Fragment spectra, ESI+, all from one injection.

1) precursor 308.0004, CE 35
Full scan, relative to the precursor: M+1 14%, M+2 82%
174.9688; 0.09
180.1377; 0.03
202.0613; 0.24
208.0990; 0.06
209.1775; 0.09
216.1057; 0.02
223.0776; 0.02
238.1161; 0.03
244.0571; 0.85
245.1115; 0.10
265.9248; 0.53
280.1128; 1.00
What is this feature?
Likely inorganic or metal-containing ion. A better scan would help confirm this. Eluted at 13 s.

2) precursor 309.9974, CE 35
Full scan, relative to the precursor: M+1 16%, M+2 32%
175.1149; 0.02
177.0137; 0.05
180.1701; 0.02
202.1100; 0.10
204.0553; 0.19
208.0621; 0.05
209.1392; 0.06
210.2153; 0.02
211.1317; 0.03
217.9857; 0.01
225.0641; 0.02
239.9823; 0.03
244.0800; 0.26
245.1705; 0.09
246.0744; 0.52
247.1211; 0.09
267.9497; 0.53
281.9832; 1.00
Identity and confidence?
Likely inorganic or metal-containing ion. A better scan would help confirm this. Eluted at 4 s.

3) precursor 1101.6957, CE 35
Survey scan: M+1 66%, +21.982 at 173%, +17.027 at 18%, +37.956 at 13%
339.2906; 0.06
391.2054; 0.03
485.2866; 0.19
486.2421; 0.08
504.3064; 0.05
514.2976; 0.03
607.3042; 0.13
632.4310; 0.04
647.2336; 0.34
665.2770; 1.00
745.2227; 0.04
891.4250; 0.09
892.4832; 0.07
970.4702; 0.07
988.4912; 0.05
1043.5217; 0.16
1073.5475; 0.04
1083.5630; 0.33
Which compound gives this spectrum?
Tentatively Aureobasidin A, CCC(C)C1NC(=O)C2CCCN2C(=O)C(Cc2ccccc2)N(C)C(=O)C(Cc2ccccc2)NC(=O)C(C(C)C)N(C)C(=O)C(C(C)CC)OC(=O)C(C(C)(C)O)N(C)C(=O)C(CC(C)C)NC(=O)C(C(C)C)N(C)C1=O or a related isomer (C60H92N8O11, [M+H]+). Eluted at 3 s.
Peak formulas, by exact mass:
- 892.4832 C46H66N7O11+
- 647.2336 C33H35N4O10+
- 339.2906 C21H39O3+

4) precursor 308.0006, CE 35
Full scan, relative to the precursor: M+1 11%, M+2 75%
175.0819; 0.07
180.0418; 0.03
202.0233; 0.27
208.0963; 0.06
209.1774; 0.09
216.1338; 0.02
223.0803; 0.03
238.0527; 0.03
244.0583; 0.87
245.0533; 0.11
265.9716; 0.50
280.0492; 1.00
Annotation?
Likely inorganic or metal-containing ion. A better scan would help confirm this. Eluted at 9 s.

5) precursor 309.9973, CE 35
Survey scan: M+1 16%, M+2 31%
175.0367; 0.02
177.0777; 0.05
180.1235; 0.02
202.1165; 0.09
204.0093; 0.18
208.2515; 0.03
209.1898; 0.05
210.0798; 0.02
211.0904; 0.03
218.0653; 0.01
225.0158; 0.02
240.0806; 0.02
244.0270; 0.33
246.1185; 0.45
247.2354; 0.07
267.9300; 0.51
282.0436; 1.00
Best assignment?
Likely inorganic or metal-containing ion. A better scan would help confirm this. Eluted at 6 s.

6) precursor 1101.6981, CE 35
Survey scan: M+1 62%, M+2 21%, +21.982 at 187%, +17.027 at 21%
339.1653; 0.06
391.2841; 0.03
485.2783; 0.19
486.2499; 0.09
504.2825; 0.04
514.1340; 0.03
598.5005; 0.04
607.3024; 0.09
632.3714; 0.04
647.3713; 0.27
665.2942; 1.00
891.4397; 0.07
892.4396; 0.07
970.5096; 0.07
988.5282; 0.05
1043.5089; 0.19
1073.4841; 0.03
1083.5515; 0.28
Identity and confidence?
Tentatively Aureobasidin A, CCC(C)C1NC(=O)C2CCCN2C(=O)C(Cc2ccccc2)N(C)C(=O)C(Cc2ccccc2)NC(=O)C(C(C)C)N(C)C(=O)C(C(C)CC)OC(=O)C(C(C)(C)O)N(C)C(=O)C(CC(C)C)NC(=O)C(C(C)C)N(C)C1=O or a related isomer (C60H92N8O11, [M+H]+). A better scan would help confirm this. Eluted at 15 s.
Structure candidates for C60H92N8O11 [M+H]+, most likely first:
- Aureobasidin A, CCC(C)C1NC(=O)C2CCCN2C(=O)C(Cc2ccccc2)N(C)C(=O)C(Cc2ccccc2)NC(=O)C(C(C)C)N(C)C(=O)C(C(C)CC)OC(=O)C(C(C)(C)O)N(C)C(=O)C(CC(C)C)NC(=O)C(C(C)C)N(C)C1=O 0.52
- CCC(C)C1OC(=O)C(C(C)(C)O)N(C)C(=O)C(CC(C)C)NC(=O)C(C(C)C)N(C)C(=O)C(CC(C)C)NC(=O)C2CCCN2C(=O)C(Cc2ccccc2)N(C)C(=O)C(Cc2ccccc2)NC(=O)C(C(C)C)N(C)C1=O 0.10
- CCC(C)C1NC(=O)C2CCCN2C(=O)C(Cc2ccccc2)N(C)C(=O)C(Cc2ccccc2)NC(=O)C(C(C)C)N(C)C(=O)C(C(C)CC)OC(=O)C(C(O)CC)N(C)C(=O)C(CC(C)C)NC(=O)C(C(C)C)N(C)C1=O 0.04
- CCC(C)C1N=C(O)C2CCCN2C(=O)C(C(O)c2ccccc2)N(C)C(=O)C(Cc2ccccc2)N=C(O)C(C(C)C)N(C)C(=O)C(C(C)CC)OC(=O)C(C(C)C)N(C)C(=O)C(CC(C)C)N=C(O)C(C(C)C)N(C)C1=O 0.04
- CCC(C)C1NC(=O)C2CCCN2C(=O)C(Cc2ccccc2)N(C)C(=O)C(Cc2ccccc2)NC(=O)C(C(C)C)N(C)C(=O)C(C(C)CC)OC(=O)C(C(C)CO)N(C)C(=O)C(CC(C)C)NC(=O)C(C(C)C)N(C)C1=O 0.03
- not listed 0.27

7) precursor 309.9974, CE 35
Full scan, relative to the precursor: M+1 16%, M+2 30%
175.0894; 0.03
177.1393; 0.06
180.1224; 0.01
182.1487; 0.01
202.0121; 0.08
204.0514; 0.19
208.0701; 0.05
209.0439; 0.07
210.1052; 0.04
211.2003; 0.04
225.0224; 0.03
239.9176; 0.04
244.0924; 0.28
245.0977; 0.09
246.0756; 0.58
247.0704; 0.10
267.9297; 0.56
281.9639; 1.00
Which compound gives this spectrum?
Likely inorganic or metal-containing ion. A better scan would help confirm this. Eluted at 11 s.

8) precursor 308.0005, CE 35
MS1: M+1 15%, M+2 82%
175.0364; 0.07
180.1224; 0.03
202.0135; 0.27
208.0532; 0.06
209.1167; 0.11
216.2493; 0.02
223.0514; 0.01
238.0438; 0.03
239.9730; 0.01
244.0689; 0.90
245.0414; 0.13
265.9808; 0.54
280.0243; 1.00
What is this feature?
Likely inorganic or metal-containing ion. A better scan would help confirm this. Eluted at 4 s.

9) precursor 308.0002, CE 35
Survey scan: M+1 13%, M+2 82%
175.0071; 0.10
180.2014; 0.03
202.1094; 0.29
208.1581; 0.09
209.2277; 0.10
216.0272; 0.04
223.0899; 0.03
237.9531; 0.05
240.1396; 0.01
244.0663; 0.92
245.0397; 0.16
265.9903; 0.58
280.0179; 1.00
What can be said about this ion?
Likely inorganic or metal-containing ion. A better scan would help confirm this. Eluted at 2 s.

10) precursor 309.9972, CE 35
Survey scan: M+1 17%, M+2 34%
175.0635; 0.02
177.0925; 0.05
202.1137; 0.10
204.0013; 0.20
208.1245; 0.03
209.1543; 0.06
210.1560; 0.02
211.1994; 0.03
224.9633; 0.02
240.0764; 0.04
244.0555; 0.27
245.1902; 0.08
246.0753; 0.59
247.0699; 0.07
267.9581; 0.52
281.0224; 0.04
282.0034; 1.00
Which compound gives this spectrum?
Likely inorganic or metal-containing ion. A better scan would help confirm this. Eluted at 2 s.

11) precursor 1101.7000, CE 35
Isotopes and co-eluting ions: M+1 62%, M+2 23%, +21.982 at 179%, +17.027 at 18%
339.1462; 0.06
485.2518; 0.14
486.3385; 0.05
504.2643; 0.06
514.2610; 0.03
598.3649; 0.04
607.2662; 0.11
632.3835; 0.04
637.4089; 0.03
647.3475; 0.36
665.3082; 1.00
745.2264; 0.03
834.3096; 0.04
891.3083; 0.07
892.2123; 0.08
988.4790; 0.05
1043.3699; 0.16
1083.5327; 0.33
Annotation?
Tentatively Aureobasidin A, CCC(C)C1NC(=O)C2CCCN2C(=O)C(Cc2ccccc2)N(C)C(=O)C(Cc2ccccc2)NC(=O)C(C(C)C)N(C)C(=O)C(C(C)CC)OC(=O)C(C(C)(C)O)N(C)C(=O)C(CC(C)C)NC(=O)C(C(C)C)N(C)C1=O or a related isomer (C60H92N8O11, [M+H]+). A better scan would help confirm this. Eluted at 12 s.
Structure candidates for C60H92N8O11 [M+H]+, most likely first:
- Aureobasidin A, CCC(C)C1NC(=O)C2CCCN2C(=O)C(Cc2ccccc2)N(C)C(=O)C(Cc2ccccc2)NC(=O)C(C(C)C)N(C)C(=O)C(C(C)CC)OC(=O)C(C(C)(C)O)N(C)C(=O)C(CC(C)C)NC(=O)C(C(C)C)N(C)C1=O 0.52
- CCC(C)C1OC(=O)C(C(C)(C)O)N(C)C(=O)C(CC(C)C)NC(=O)C(C(C)C)N(C)C(=O)C(CC(C)C)NC(=O)C2CCCN2C(=O)C(Cc2ccccc2)N(C)C(=O)C(Cc2ccccc2)NC(=O)C(C(C)C)N(C)C1=O 0.10
- CCC(C)C1NC(=O)C2CCCN2C(=O)C(Cc2ccccc2)N(C)C(=O)C(Cc2ccccc2)NC(=O)C(C(C)C)N(C)C(=O)C(C(C)CC)OC(=O)C(C(O)CC)N(C)C(=O)C(CC(C)C)NC(=O)C(C(C)C)N(C)C1=O 0.04
- CCC(C)C1N=C(O)C2CCCN2C(=O)C(C(O)c2ccccc2)N(C)C(=O)C(Cc2ccccc2)N=C(O)C(C(C)C)N(C)C(=O)C(C(C)CC)OC(=O)C(C(C)C)N(C)C(=O)C(CC(C)C)N=C(O)C(C(C)C)N(C)C1=O 0.04
- CCC(C)C1NC(=O)C2CCCN2C(=O)C(Cc2ccccc2)N(C)C(=O)C(Cc2ccccc2)NC(=O)C(C(C)C)N(C)C(=O)C(C(C)CC)OC(=O)C(C(C)CO)N(C)C(=O)C(CC(C)C)NC(=O)C(C(C)C)N(C)C1=O 0.03
- not listed 0.27

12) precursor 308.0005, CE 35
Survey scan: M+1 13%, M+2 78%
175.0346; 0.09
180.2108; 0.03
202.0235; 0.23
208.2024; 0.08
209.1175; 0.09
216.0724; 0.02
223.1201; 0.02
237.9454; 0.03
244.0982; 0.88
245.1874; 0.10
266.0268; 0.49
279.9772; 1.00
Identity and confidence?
Likely inorganic or metal-containing ion. A better scan would help confirm this. Eluted at 15 s.

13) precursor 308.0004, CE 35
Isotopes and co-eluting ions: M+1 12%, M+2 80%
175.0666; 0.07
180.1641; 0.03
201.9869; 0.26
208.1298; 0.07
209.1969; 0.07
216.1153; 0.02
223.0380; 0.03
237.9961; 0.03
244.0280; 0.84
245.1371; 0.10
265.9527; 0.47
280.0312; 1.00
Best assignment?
Likely inorganic or metal-containing ion. A better scan would help confirm this. Eluted at 6 s.

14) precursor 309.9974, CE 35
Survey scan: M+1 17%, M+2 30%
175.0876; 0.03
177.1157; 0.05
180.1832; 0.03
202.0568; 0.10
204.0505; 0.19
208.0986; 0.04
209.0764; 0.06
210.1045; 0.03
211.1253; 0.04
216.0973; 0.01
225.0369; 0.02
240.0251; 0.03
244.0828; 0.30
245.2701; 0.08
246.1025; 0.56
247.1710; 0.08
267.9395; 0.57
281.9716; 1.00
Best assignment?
Likely inorganic or metal-containing ion. A better scan would help confirm this. Eluted at 9 s.

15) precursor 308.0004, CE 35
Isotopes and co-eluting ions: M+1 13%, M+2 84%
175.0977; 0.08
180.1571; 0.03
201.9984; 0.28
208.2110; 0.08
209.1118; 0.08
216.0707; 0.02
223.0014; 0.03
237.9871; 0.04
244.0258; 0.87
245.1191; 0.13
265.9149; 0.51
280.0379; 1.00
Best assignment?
Likely inorganic or metal-containing ion. A better scan would help confirm this. Eluted at 11 s.

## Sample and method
Organism listed for the study: Brassica oleracea var. capitata
Mass spectrometer: LTQ-FT (Thermo Fisher Scientific)
This injection: tissue: leaf; organism: Brassica oleracea var. capitata; cultivar: YR Tenkuu
Study: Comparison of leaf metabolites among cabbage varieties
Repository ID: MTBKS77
